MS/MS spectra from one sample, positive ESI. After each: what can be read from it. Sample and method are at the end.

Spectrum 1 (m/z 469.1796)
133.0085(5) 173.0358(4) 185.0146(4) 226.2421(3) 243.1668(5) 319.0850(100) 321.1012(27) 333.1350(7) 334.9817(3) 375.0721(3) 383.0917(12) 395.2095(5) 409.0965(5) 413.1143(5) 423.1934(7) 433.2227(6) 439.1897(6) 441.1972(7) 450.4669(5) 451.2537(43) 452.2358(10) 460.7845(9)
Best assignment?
Tentative composition C24H30NaO8+. This scan alone may not settle the call. Much of the strong signal is not assigned to this ion. RT 10.3 min.

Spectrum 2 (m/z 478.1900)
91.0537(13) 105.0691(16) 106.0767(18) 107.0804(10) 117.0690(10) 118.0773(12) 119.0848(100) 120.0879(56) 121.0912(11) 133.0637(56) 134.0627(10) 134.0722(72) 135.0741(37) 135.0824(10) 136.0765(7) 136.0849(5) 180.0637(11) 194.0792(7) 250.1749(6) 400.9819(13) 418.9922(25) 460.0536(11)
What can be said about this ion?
Low-mass fragments fit 119.0848 C9H11+, 117.0690 C9H9+, 107.0804 C3H11N2O2+, 105.0691 C8H9+, 91.0537 C7H7+. RT 10.4 min.

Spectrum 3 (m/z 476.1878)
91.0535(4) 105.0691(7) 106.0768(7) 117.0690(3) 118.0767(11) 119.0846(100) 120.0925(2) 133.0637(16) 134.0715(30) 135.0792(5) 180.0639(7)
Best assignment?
Tentative composition C24H30NO9+. This scan alone may not settle the call. Estimated probability 0.78. RT 10.4 min.
Peaks:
  180.0639 = C9H10NO3+
  135.0792 = C9H11O+
  134.0715 = C9H10O+•
  133.0637 = C9H9O+
  119.0846 = C9H11+
  118.0767 = C9H10+•
  105.0691 = C8H9+

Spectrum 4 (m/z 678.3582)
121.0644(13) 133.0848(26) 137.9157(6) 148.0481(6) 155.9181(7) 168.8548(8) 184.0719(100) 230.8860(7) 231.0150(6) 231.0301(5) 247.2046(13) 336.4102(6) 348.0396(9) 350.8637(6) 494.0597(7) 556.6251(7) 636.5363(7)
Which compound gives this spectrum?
Low-mass fragments fit 133.0848 C6H13O3+, 121.0644 C8H9O+. Ranked ion formulas (unconfirmed): C39H52NO9+ (score 0.24, explains 54%). RT 10.4 min.

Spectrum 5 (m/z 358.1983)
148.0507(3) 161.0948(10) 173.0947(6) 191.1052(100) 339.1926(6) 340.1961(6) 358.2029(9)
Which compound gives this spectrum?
Likely Bisphenol A diglycidyl ether, CC(C)(c1ccc(OCC2CO2)cc1)c1ccc(OCC2CO2)cc1 (C21H24O4, [M+NH4]+). Class: Benzene and substituted derivatives. Estimated probability 0.74. RT 10.4 min.
Possible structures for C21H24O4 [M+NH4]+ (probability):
  Bisphenol A diglycidyl ether, CC(C)(c1ccc(OCC2CO2)cc1)c1ccc(OCC2CO2)cc1: 74%
  something else: 26%
Peaks:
  191.1052 = C12H15O2+
  173.0947 = C12H13O+
  161.0948 = C11H13O+

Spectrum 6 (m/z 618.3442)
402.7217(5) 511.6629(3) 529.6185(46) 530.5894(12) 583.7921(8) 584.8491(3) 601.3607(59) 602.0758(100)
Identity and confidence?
The ion is C30H52NO12+. This scan alone may not settle the call. Much of the strong signal is not assigned to this ion. RT 10.6 min.

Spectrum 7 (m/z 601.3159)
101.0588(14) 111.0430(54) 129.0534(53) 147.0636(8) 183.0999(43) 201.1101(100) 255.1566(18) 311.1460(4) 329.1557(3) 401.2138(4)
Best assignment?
[M+H]+ of C30H48O12; probably (AA-BD)3 cyclic, O=C1CCCCC(=O)OCCCCOC(=O)CCCCC(=O)OCCCCOC(=O)CCCCC(=O)OCCCCO1 or a near isomer. Class: Carboxylic acids and derivatives. Estimated probability 0.77. RT 10.6 min.
Possible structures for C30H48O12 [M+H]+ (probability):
  (AA-BD)3 cyclic, O=C1CCCCC(=O)OCCCCOC(=O)CCCCC(=O)OCCCCOC(=O)CCCCC(=O)OCCCCO1: 40%
  something else: 60%
Peaks:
  401.2138 = C20H33O8+
  255.1566 = C14H23O4+
  201.1101 = C10H17O4+
  183.0999 = C10H15O3+
  147.0636 = C6H11O4+
  129.0534 = C6H9O3+
  111.0430 = C6H7O2+
  101.0588 = C5H9O2+

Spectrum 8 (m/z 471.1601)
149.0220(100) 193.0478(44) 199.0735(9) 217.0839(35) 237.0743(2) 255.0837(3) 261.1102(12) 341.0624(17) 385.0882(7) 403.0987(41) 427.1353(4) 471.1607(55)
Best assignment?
Tentative composition C25H27O9+. Another ion of the same compound would help confirm this. Estimated probability 0.67. RT 10.6 min.
Peaks:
  471.1607 = C25H27O9+ (precursor)
  427.1353 = C23H23O8+ (loss of C2H4O)
  403.0987 = C20H19O9+ (loss of C5H8)
  385.0882 = C20H17O8+ (loss of C5H10O)
  341.0624 = C18H13O7+
  261.1102 = C15H17O4+
  217.0839 = C13H13O3+
  199.0735 = C13H11O2+
  193.0478 = C10H9O4+
  149.0220 = C8H5O3+

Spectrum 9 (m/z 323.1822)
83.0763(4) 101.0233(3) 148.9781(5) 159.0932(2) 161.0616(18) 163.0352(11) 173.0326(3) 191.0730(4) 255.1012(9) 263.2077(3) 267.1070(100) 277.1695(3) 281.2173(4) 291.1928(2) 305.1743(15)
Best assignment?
Tentative composition C18H27O5+. Much of the strong signal is not assigned to this ion. RT 10.8 min.

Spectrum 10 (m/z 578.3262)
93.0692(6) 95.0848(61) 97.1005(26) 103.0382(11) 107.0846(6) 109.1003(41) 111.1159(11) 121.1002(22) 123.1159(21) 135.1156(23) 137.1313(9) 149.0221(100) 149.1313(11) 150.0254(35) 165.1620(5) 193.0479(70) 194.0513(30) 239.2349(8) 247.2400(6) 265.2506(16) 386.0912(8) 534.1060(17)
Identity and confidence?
Low-mass fragments fit 149.1313 C11H17+, 137.1313 C10H17+, 135.1156 C10H15+, 123.1159 C9H15+, 121.1002 C9H13+, 111.1159 C8H15+, 109.1003 C8H13+, 107.0846 C8H11+, 103.0382 C4H7O3+, 97.1005 C7H13+, 95.0848 C7H11+, 93.0692 C7H9+. RT 10.9 min.

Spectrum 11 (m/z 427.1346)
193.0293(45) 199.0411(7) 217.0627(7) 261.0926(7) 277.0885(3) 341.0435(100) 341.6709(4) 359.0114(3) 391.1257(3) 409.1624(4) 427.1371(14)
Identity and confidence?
Tentative composition C23H23O8+. This scan alone may not settle the call. Much of the strong signal is not assigned to this ion. RT 11.1 min.

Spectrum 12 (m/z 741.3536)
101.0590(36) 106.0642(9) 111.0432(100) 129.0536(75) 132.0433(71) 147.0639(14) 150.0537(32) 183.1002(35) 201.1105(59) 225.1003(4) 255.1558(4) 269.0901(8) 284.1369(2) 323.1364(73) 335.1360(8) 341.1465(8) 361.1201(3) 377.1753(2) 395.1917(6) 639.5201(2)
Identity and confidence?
Low-mass fragments fit 129.0536 C6H9O3+, 111.0432 C6H7O2+, 106.0642 C7H8N+, 101.0590 C5H9O2+. RT 11.2 min.

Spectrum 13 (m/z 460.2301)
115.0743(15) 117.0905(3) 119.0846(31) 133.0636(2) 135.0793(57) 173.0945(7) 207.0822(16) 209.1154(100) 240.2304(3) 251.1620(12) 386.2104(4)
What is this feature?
Low-mass fragments fit 135.0793 C9H11O+, 119.0846 C9H11+, 115.0743 C6H11O2+. RT 11.2 min.

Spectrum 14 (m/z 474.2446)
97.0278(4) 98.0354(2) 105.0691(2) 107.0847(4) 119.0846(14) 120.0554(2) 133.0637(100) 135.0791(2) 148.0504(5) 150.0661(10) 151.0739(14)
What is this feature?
Tentative composition C26H36NO7+. This scan alone may not settle the call. Estimated probability 0.74. RT 11.5 min.
Peaks:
  151.0739 = C9H11O2+
  150.0661 = C9H10O2+•
  133.0637 = C9H9O+
  119.0846 = C9H11+

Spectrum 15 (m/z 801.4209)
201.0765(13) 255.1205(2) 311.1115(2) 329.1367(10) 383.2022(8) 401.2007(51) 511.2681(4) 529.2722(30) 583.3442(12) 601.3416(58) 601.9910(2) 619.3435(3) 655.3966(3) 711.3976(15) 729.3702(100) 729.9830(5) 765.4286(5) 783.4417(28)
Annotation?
Tentative composition C40H65O16+. This scan alone may not settle the call. RT 11.5 min.

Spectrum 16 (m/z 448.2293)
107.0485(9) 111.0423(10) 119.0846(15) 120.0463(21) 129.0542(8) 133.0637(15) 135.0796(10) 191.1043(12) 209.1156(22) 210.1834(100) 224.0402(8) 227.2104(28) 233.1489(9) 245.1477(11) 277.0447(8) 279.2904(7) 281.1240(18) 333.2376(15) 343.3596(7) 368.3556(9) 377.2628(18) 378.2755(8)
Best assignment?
Tentative composition C24H34NO7+. Estimated probability 0.55. RT 11.5 min.
Peaks:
  281.1240 = C14H19NO5+•
  210.1834 = C13H24NO+
  209.1156 = C12H17O3+
  191.1043 = C12H15O2+
  135.0796 = C9H11O+
  133.0637 = C9H9O+
  129.0542 = C6H9O3+
  119.0846 = C9H11+
  111.0423 = C6H7O2+
  107.0485 = C7H7O+

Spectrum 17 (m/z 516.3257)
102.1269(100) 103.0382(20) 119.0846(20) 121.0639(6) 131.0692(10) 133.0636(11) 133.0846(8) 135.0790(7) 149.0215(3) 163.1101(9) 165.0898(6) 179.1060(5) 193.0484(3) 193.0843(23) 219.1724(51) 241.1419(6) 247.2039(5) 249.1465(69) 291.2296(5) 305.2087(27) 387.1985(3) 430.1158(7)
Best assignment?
Low-mass fragments fit 133.0846 C6H13O3+, 131.0692 C6H11O3+, 121.0639 C8H9O+, 119.0846 C9H11+, 103.0382 C4H7O3+, 102.1269 C6H16N+. Ranked ion formulas (unconfirmed): C30H46NO6+ (score 0.24, explains 94%). RT 11.6 min.

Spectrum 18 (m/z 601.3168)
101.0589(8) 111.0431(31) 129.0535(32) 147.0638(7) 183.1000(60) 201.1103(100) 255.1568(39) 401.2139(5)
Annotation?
[M+H]+ of C30H48O12; probably (AA-BD)3 cyclic, O=C1CCCCC(=O)OCCCCOC(=O)CCCCC(=O)OCCCCOC(=O)CCCCC(=O)OCCCCO1 or a near isomer. Estimated probability 0.76. RT 11.6 min.
Possible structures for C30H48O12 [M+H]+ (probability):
  (AA-BD)3 cyclic, O=C1CCCCC(=O)OCCCCOC(=O)CCCCC(=O)OCCCCOC(=O)CCCCC(=O)OCCCCO1: 40%
  something else: 60%
Peaks:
  401.2139 = C20H33O8+
  255.1568 = C14H23O4+
  201.1103 = C10H17O4+
  183.1000 = C10H15O3+
  147.0638 = C6H11O4+
  129.0535 = C6H9O3+
  111.0431 = C6H7O2+
  101.0589 = C5H9O2+

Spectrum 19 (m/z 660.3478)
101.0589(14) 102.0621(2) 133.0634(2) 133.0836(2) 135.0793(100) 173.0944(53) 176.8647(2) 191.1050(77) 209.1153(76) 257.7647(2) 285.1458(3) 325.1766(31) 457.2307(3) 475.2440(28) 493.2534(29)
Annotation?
Likely CC(C)(c1ccc(OCC(O)CO)cc1)c1ccc(OCC(O)COc2ccc(C(C)(C)c3ccc(OCC4CO4)cc3)cc2)cc1 (C39H46O8, [M+NH4]+). Estimated probability 0.77. RT 11.6 min.
Possible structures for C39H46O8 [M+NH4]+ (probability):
  CC(C)(c1ccc(OCC(O)CO)cc1)c1ccc(OCC(O)COc2ccc(C(C)(C)c3ccc(OCC4CO4)cc3)cc2)cc1: 77%
  something else: 23%
Peaks:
  493.2534 = C30H37O6+
  475.2440 = C30H35O5+
  325.1766 = C21H25O3+
  209.1153 = C12H17O3+
  191.1050 = C12H15O2+
  173.0944 = C12H13O+
  135.0793 = C9H11O+
  101.0589 = C5H9O2+

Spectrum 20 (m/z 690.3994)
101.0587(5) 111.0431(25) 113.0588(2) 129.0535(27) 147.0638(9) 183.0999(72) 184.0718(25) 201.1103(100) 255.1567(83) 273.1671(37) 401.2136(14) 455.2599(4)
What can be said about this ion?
Ranked ion formulas (unconfirmed): C34H60NO13+ (score 0.65, explains 94%). If right, neutral C34H56O13, [M+NH4]+. Under C34H60NO13+: fragment formulas: 401.2136 C20H33O8+, 273.1671 C14H25O5+, 255.1567 C14H23O4+, 201.1103 C10H17O4+, 183.0999 C10H15O3+, 147.0638 C6H11O4+, 129.0535 C6H9O3+, 111.0431 C6H7O2+, 101.0587 C5H9O2+. RT 11.7 min.

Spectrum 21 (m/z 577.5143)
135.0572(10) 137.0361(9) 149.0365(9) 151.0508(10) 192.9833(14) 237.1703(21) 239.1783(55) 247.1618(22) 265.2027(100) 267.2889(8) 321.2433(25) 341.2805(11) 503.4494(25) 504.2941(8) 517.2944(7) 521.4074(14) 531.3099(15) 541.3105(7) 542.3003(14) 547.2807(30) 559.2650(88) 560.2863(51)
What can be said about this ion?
The ion is C37H69O4+. This scan alone may not settle the call. RT 11.7 min.

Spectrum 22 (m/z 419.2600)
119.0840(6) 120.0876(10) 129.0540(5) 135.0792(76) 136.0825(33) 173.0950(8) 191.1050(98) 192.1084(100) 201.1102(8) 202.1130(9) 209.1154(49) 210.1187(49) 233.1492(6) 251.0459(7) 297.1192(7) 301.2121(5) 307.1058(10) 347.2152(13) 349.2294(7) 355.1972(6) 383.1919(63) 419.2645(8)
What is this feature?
Low-mass fragments fit 135.0792 C9H11O+, 119.0840 C9H11+. RT 11.8 min.

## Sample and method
Species: Homo sapiens
MS platform: LTQ Orbitrap Velos
Preparation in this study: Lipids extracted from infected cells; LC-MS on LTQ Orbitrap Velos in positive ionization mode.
Treatment: icSARS-CoV delta ORF6 mutant infection
Method: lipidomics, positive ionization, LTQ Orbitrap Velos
Material: cells
Strain: 2B4
Time: 72 h post-infection
Dose: MOI 5
Title: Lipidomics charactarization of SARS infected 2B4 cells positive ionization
Tags: proteomics
Repository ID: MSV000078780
